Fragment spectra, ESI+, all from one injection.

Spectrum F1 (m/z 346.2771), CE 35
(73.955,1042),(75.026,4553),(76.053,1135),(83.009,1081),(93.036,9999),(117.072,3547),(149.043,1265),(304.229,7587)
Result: Losses from the precursor: C3H6 to 304.229. Candidate ion formulas, none certain: C19H40NO2S+ (score 0.31, explains 70%). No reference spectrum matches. tR 761 s.

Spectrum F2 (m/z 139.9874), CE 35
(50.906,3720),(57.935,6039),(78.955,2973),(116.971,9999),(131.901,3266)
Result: Reads as inorganic or metal-containing ion. tR 768 s.

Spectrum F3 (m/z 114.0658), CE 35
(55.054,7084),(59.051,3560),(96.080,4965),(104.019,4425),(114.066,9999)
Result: Likely formula C4H7N3O ([M+H]+, ion C4H8N3O+). The spectrum may be mixed. tR 790 s.

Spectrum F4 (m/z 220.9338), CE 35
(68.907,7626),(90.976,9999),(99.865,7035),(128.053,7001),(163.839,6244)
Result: Reads as inorganic or metal-containing ion. tR 790 s.

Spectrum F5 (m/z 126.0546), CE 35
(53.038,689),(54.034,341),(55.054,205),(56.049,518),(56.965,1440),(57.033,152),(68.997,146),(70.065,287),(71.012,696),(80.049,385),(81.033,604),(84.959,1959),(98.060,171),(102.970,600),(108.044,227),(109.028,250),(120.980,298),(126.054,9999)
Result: Likely formula C6H7NO2 ([M+H]+, ion C6H8NO2+). tR 786 s.

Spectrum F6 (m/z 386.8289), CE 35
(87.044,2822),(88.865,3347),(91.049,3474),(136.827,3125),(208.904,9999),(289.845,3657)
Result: Reads as inorganic or metal-containing ion. tR 762 s.

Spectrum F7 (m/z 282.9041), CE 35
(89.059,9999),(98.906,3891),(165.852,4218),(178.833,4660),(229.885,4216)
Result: Reads as inorganic or metal-containing ion. The spectrum may be mixed. tR 738 s.

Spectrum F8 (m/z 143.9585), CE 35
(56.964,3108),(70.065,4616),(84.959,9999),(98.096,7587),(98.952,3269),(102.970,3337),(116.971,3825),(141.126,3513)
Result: Reads as inorganic or metal-containing ion. The spectrum may be mixed. tR 783 s.

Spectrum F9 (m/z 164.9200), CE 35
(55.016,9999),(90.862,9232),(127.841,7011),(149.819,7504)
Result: Reads as inorganic or metal-containing ion. tR 774 s.

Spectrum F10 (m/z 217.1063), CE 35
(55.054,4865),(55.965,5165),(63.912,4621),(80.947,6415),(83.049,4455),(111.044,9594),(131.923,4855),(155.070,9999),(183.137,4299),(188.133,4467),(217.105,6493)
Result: Best ion formula, uncertain: C10H17O5+. A better scan would help confirm this. tR 746 s.

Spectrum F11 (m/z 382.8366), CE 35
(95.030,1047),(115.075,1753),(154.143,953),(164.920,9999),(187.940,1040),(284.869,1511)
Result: Reads as inorganic or metal-containing ion. A better scan would help confirm this. tR 766 s.

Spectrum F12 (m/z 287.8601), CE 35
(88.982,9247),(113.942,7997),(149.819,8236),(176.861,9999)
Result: Reads as inorganic or metal-containing ion. tR 742 s.

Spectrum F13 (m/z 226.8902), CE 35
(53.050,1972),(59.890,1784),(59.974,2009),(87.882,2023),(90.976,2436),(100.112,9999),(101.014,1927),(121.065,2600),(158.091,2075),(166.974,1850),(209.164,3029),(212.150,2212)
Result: Reads as inorganic or metal-containing ion. A better scan would help confirm this. The spectrum may be mixed. tR 751 s.

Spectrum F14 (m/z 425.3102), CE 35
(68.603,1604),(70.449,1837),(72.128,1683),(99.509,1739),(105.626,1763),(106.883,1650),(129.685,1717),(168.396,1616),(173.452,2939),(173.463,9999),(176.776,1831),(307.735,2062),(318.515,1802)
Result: Best ion formula, uncertain: C21H45O8+. A better scan would help confirm this. Much of the strong signal is not assigned to this ion. tR 773 s.

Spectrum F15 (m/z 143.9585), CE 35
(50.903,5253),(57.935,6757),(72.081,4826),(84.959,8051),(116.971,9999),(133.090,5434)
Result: Reads as inorganic or metal-containing ion. The spectrum may be mixed. tR 748 s.

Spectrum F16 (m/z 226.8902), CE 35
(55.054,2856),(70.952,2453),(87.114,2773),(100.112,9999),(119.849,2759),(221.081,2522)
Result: Formula: undetermined. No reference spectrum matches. The spectrum may be mixed. tR 808 s.

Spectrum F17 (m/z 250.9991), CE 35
(59.049,9999) = C3H7O+,(98.984,6708),(117.070,1400),(231.794,1255)
Result: Best ion formula, uncertain: C6H14Cl2O4P+. The spectrum may be mixed. tR 747 s.
Ranked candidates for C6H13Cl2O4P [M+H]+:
- Bis-(1-chloro-2-propyl) phosphate, CC(CCl)OP(=O)(O)OC(C)CCl (0.24)
- not listed (0.76)

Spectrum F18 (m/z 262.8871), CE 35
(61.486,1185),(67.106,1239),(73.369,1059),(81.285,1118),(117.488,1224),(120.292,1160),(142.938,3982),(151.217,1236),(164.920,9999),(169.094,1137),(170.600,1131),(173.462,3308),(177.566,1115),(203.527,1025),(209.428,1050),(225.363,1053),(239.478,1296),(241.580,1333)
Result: Reads as inorganic or metal-containing ion. A better scan would help confirm this. tR 767 s.

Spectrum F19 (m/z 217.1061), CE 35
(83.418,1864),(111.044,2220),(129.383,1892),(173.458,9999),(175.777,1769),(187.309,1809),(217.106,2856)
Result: Best ion formula, uncertain: C10H17O5+. A better scan would help confirm this. Much of the strong signal is not assigned to this ion. tR 750 s.

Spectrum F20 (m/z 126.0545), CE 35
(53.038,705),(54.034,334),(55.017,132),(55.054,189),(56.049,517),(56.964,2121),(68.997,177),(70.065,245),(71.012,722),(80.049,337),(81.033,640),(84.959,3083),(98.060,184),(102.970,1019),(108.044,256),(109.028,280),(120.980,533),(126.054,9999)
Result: Likely formula C6H7NO2 ([M+H]+, ion C6H8NO2+). tR 737 s.

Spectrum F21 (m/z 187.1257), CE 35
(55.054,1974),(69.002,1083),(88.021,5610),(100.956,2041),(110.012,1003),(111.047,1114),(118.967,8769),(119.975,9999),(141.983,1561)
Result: The ion is C9H19N2S+. A better scan would help confirm this. Much of the strong signal is not assigned to this ion. The spectrum may be mixed. tR 744 s.

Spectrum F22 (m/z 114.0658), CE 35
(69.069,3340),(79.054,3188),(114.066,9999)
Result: Best ion formula, uncertain: C4H8N3O+. The spectrum may be mixed. tR 739 s.

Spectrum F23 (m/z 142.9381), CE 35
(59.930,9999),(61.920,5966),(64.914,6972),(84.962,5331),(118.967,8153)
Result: Reads as inorganic or metal-containing ion. tR 762 s.

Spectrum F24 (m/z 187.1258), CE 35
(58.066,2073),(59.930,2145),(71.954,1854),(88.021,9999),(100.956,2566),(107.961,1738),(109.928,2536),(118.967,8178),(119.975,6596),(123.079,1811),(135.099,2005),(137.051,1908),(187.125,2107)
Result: Best ion formula, uncertain: C9H19N2S+. Much of the strong signal is not assigned to this ion. tR 776 s.

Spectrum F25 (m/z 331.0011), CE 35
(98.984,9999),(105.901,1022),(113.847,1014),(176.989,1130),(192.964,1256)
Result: Reads as inorganic or metal-containing ion. tR 741 s.

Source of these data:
Organism: Homo sapiens
Acquired on: Obitrap ID-X Tribrid
Material: tibial bone
Method: HILIC, positive ESI, metabolomics
Clinical group: deceased body donor
Decomposition stage: Fresh
Time: 2-10 days (fresh, pre-placement)
Project: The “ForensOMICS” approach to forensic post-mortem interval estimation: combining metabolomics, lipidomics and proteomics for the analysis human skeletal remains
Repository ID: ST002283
